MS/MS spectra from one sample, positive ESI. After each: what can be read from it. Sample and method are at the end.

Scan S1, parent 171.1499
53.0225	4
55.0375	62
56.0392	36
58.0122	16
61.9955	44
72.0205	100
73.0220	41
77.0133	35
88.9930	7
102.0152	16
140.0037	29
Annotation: Best ion formula, uncertain: C9H19N2O+. A better scan would help confirm this. Much of the strong signal is not assigned to this ion. Observed at 1.5 min.

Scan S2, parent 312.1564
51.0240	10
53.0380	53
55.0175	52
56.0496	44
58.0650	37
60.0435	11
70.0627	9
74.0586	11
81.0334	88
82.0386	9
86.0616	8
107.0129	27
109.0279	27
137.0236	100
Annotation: Small ions: 74.0586 C3H8NO+, 60.0435 C2H6NO+, 58.0650 C3H8N+, 56.0496 C3H6N+, 55.0175 C3H3O+, 51.0240 C4H3+. Candidate ion formulas, none certain: C19H22NO3+, score 0.44. Observed at 0.8 min.

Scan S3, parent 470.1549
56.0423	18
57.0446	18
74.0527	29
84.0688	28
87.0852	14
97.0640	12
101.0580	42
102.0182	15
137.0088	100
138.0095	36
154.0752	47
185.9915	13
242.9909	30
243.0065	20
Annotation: Small ions: 102.0182 C3H4NO3+, 57.0446 C2H5N2+. Observed at 1.1 min.

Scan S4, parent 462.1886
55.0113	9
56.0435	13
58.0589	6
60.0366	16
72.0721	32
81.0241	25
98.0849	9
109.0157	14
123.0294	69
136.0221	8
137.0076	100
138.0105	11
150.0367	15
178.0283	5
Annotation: Best ion formula, uncertain: C22H28N3O8+. A better scan would help confirm this. Observed at 1.2 min.
Structure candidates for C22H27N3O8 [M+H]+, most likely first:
- 0.08 CC(O)C(NC(=O)c1cccc(O)c1O)C(=O)NCCCCNC(=O)c1cccc(O)c1O (in silico)
- 0.03 CC(OC(=O)c1cccc(O)c1O)C(N)C(=O)NCCCCNC(=O)c1cccc(O)c1O (in silico)
- 0.89 something else
Peaks:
- 123.0294 C3H7O5+
- 136.0221 C3H6NO5+
- 137.0076 C3H5O6+

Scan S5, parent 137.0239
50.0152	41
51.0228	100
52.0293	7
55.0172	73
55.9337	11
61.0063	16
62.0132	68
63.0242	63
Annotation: C7H5O3+; most likely C7H4O3 as [M+H]+. No structure assigned. Observed at 1.4 min.
Structure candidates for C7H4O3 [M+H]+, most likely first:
- 0.23 2,5-dihydroxybicyclo[4.1.0]hepta-1,3,5-trien-7-one, O=c1c2c(O)ccc(O)c12
- 0.09 2,3-dihydroxybicyclo[4.1.0]hepta-1(6),2,4-trien-7-one, O=c1c2ccc(O)c(O)c12
- 0.09 5,6-dioxocyclohexa-1,3-diene-1-carbaldehyde, O=CC1=CC=CC(=O)C1=O
- 0.06 O=Cc1ccc(O)c2c1O2
- 0.53 something else
Peaks:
- 51.0228 C4H3+ (C3H2O3 lost)
- 55.0172 C3H3O+ (C4H2O2 lost)
- 63.0242 C5H3+ (C2H2O3 lost)

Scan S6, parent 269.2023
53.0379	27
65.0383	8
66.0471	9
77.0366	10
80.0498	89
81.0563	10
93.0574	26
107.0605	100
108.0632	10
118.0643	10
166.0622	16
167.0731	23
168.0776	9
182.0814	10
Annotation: [M+H]+ of C18H24N2, probably 6PPD, CC(C)CC(C)Nc1ccc(Nc2ccccc2)cc1. Likely class: Organonitrogen compounds. Observed at 1.8 min.
Structure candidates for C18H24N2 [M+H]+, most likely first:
- 0.88 6PPD, CC(C)CC(C)Nc1ccc(Nc2ccccc2)cc1
- 0.04 4-N-hexan-2-yl-1-N-phenylbenzene-1,4-diamine, CCCCC(C)Nc1ccc(Nc2ccccc2)cc1
- 0.08 something else
Peaks:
- 53.0379 C4H5+
- 65.0383 C5H5+
- 80.0498 C5H6N+
- 107.0605 C6H7N2+
- 118.0643 C8H8N+

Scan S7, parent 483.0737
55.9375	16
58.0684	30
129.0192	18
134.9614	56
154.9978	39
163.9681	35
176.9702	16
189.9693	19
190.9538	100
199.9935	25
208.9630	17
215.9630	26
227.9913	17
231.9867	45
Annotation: Reads as inorganic or metal-containing ion. A better scan would help confirm this. Observed at 1.3 min.

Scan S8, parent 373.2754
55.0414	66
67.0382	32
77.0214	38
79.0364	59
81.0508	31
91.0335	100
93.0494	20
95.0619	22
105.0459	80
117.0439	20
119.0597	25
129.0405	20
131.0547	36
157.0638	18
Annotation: Best ion formula, uncertain: C24H37O3+. A better scan would help confirm this. Much of the strong signal is not assigned to this ion. Observed at 1.8 min.

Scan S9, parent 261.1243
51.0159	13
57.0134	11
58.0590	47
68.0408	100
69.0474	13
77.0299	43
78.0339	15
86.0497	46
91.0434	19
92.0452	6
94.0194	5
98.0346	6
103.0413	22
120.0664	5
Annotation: Best ion formula, uncertain: C14H17N2O3+. A better scan would help confirm this. Much of the strong signal is not assigned to this ion. Observed at 1.0 min.

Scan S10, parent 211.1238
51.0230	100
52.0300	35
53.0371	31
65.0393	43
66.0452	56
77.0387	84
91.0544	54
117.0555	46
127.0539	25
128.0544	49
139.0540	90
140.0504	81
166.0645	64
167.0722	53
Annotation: C14H15N2+; most likely C14H14N2 as [M+H]+. No structure assigned. Observed at 1.8 min.
Structure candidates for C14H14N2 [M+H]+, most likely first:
- 0.07 N,N-diphenylaziridin-1-amine, c1ccc(N(c2ccccc2)N2CC2)cc1
- 0.05 2-ethenyl-1,1-diphenylhydrazine, C=CNN(c1ccccc1)c1ccccc1
- 0.88 something else
Peaks:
- 51.0230 C4H3+
- 53.0371 C4H5+
- 65.0393 C5H5+
- 77.0387 C6H5+
- 91.0544 C7H7+
- 127.0539 C10H7+ (C4H8N2 lost)
- 139.0540 C11H7+ (C3H8N2 lost)
- 140.0504 C10H6N+ (C4H9N lost)
- 166.0645 C12H8N+ (C2H7N lost)

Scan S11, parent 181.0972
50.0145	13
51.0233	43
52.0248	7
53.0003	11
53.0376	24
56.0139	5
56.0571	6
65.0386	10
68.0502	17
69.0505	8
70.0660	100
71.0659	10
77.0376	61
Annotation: The ion is C9H13N2O2+. A better scan would help confirm this. Observed at 0.6 min.
Peaks:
- 51.0233 C4H3+
- 53.0376 C4H5+
- 56.0139 C2H2NO+
- 65.0386 C5H5+
- 68.0502 C4H6N+
- 70.0660 C4H8N+
- 77.0376 C6H5+

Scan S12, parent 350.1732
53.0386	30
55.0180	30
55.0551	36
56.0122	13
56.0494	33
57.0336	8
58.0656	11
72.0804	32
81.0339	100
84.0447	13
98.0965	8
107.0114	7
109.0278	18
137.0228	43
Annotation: Candidate ion formulas, none certain: C22H24NO3+, score 0.56. Top candidate: [M+H]+ of C22H23NO3. Assuming C22H24NO3+: fragments: 137.0228 C7H5O3+, 109.0278 C6H5O2+, 98.0965 C6H12N+, 84.0447 C4H6NO+, 81.0339 C5H5O+, 72.0804 C4H10N+, 58.0656 C3H8N+, 57.0336 C3H5O+, 56.0494 C3H6N+, 56.0122 C2H2NO+, 55.0551 C4H7+, 55.0180 C3H3O+, 53.0386 C4H5+. Observed at 0.8 min.

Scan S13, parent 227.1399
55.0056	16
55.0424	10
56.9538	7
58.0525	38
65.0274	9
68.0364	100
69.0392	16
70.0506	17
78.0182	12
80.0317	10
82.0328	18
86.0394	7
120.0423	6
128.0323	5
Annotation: C11H19N2O3+; most likely C11H18N2O3 as [M+H]+. No structure assigned. Likely class: Carboxylic acids and derivatives. A better scan would help confirm this. Observed at 1.0 min.
Structure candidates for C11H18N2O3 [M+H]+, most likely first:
- 0.07 cyclo(L-Leu-L-4-Hyp), CC(C)CC1NC(=O)C2CC(O)CN2C1=O
- 0.03 CC(C)CC1NC(=O)C2C(O)CCN2C1=O
- 0.90 something else
Peaks:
- 78.0182 CH4NO3+
- 128.0323 C5H6NO3+ (C6H13N lost)

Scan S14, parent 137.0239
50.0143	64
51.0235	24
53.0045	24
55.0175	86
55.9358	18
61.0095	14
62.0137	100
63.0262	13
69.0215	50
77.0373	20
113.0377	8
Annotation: C7H5O3+; most likely C7H4O3 as [M+H]+. No structure assigned. Observed at 1.7 min.
Structure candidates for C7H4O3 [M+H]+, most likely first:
- 0.23 2,5-dihydroxybicyclo[4.1.0]hepta-1,3,5-trien-7-one, O=c1c2c(O)ccc(O)c12
- 0.09 2,3-dihydroxybicyclo[4.1.0]hepta-1(6),2,4-trien-7-one, O=c1c2ccc(O)c(O)c12
- 0.09 5,6-dioxocyclohexa-1,3-diene-1-carbaldehyde, O=CC1=CC=CC(=O)C1=O
- 0.06 O=Cc1ccc(O)c2c1O2
- 0.53 something else
Peaks:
- 51.0235 C4H3+ (C3H2O3 lost)
- 55.0175 C3H3O+ (C4H2O2 lost)

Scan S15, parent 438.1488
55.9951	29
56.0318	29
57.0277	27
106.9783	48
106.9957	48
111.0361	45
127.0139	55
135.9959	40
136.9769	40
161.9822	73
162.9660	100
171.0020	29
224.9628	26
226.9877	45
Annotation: No confident match or formula. Observed at 1.5 min.

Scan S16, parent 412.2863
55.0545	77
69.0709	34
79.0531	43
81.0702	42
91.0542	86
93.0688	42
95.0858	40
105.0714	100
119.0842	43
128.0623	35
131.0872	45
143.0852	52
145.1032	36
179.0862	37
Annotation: Candidate ion formulas, none certain: C23H42NO3S+, score 0.73. Top candidate: [M+H]+ of C23H41NO3S. Assuming C23H42NO3S+: main product ions: 179.0862 C14H11+, 145.1032 C8H17S+, 143.0852 C11H11+, 131.0872 C7H15S+, 119.0842 C9H11+, 105.0714 C5H13S+, 95.0858 C7H11+, 93.0688 C7H9+, 91.0542 C7H7+, 81.0702 C6H9+, 79.0531 C6H7+, 69.0709 C5H9+, 55.0545 C4H7+. Observed at 1.7 min.

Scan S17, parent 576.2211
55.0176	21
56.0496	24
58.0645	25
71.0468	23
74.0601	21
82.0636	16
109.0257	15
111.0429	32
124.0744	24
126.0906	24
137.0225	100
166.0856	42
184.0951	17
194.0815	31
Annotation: Small ions: 74.0601 C3H8NO+, 58.0645 C3H8N+, 56.0496 C3H6N+, 55.0176 C3H3O+. Observed at 1.4 min.

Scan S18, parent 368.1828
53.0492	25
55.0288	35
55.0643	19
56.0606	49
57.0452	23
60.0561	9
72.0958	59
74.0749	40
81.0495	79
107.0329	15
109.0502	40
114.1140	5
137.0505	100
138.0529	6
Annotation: Best ion formula, uncertain: C17H26N3O6+. A better scan would help confirm this. Much of the strong signal is not assigned to this ion. Observed at 1.0 min.

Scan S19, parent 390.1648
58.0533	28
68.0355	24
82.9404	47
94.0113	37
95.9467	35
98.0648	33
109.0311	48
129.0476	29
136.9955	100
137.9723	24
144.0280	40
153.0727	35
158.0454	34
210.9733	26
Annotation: Best ion formula, uncertain: C17H25N3NaO6+. Another ion of the same compound would help confirm this. Observed at 1.0 min.
Peaks:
- 136.9955 C3H2N2NaO3+
- 144.0280 C5H6NO4+
- 158.0454 C6H8NO4+

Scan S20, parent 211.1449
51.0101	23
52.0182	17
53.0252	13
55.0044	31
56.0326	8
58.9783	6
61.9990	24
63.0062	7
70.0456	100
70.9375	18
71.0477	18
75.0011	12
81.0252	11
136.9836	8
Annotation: Best ion formula, uncertain: C11H19N2O2+. A better scan would help confirm this. Much of the strong signal is not assigned to this ion. Observed at 1.2 min.

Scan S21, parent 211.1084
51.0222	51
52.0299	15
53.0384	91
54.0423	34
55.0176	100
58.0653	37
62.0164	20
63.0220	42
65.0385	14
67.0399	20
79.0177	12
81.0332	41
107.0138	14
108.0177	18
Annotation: Small ions: 79.0177 C5H3O+, 65.0385 C5H5+, 58.0653 C3H8N+, 55.0176 C3H3O+. Observed at 0.7 min.

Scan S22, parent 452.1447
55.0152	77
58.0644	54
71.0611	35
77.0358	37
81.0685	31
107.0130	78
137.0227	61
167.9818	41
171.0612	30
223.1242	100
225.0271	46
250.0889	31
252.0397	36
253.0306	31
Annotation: Small ions: 71.0611 C3H7N2+, 58.0644 C3H8N+. Observed at 1.8 min.

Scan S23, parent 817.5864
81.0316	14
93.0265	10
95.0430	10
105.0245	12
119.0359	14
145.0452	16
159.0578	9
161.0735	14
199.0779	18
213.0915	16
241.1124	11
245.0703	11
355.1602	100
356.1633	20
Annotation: Best ion formula, uncertain: C48H81O10+. A better scan would help confirm this. Observed at 1.9 min.

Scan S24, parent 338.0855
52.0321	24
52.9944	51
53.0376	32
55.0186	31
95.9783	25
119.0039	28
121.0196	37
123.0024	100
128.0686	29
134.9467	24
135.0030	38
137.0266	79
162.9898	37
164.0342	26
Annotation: Small ions: 55.0186 C3H3O+. Observed at 0.8 min.

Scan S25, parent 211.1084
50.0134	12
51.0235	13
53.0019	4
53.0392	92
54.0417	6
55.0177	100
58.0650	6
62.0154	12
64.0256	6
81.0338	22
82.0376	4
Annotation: Small ions: 58.0650 C3H8N+, 55.0177 C3H3O+, 53.0392 C4H5+, 51.0235 C4H3+. Candidate ion formulas, none certain: C10H15N2O3+, score 0.33; C8H20O4P+, score 0.21; C13H16NaO+, score 0.13. Observed at 1.3 min.

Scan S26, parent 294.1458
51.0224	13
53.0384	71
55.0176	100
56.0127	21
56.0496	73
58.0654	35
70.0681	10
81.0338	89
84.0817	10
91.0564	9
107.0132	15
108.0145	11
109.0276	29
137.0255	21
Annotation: Small ions: 84.0817 C5H10N+, 58.0654 C3H8N+, 56.0496 C3H6N+, 56.0127 C2H2NO+, 55.0176 C3H3O+. Candidate ion formulas, none certain: C12H25NO5P+, score 0.34; C11H24N3O4S+, score 0.10. Observed at 1.1 min.

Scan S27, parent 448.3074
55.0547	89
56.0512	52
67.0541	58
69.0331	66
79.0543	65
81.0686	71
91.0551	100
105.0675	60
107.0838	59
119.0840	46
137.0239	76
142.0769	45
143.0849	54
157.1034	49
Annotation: The ion is C26H42NO5+. A better scan would help confirm this. Observed at 1.7 min.
Peaks:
- 55.0547 C4H7+
- 67.0541 C5H7+
- 69.0331 C4H5O+
- 79.0543 C6H7+
- 81.0686 C6H9+
- 91.0551 C7H7+
- 107.0838 C8H11+
- 119.0840 C9H11+
- 137.0239 C7H5O3+
- 143.0849 C11H11+

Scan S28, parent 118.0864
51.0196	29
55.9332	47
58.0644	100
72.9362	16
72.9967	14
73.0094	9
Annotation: Best ion formula, uncertain: C5H12NO2+. Much of the strong signal is not assigned to this ion. Observed at 0.7 min.

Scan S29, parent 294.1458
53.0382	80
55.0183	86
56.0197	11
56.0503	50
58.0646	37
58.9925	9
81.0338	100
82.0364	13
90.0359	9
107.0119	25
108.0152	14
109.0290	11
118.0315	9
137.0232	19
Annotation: Small ions: 58.0646 C3H8N+, 56.0503 C3H6N+, 55.0183 C3H3O+. Candidate ion formulas, none certain: C11H24N3O4S+, score 0.12. Observed at 1.7 min.

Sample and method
Source: Antarctic bacteria
Acquired on: Agilent QTOF
Preparation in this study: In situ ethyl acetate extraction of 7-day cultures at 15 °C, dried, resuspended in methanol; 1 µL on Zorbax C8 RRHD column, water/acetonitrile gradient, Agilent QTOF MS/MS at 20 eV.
Treatment: lipopolysaccharide (LPS)
Medium: CGA
Project: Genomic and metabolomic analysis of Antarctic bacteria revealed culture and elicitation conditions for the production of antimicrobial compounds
Tags: Metabolome, Antarctic, Bacteria
